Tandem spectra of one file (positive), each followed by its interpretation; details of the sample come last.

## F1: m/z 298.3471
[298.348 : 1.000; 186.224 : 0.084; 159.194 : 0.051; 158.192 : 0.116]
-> The ion is C20H44N+. Observed at 440 s.

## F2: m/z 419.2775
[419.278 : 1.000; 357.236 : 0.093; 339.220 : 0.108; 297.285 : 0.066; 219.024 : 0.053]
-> Tentative composition C23H40NaO5+. This scan alone may not settle the call. Observed at 462 s.

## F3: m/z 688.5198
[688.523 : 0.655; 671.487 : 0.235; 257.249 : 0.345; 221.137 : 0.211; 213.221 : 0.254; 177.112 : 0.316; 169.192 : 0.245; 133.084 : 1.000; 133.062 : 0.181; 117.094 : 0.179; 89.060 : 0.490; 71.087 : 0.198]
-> The ion is C34H74NO12+. This scan alone may not settle the call. Observed at 470 s.

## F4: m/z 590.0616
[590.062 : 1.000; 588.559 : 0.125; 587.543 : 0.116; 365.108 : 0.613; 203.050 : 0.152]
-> Reads as inorganic or metal-containing ion. This scan alone may not settle the call. Confidence 0.78. Observed at 645 s.

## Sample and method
Source given for the study: food metagenome
MS platform: maXis
Sample: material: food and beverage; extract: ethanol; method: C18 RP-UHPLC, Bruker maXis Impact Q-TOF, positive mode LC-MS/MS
Project: Global Foodomics dataset 3500
MassIVE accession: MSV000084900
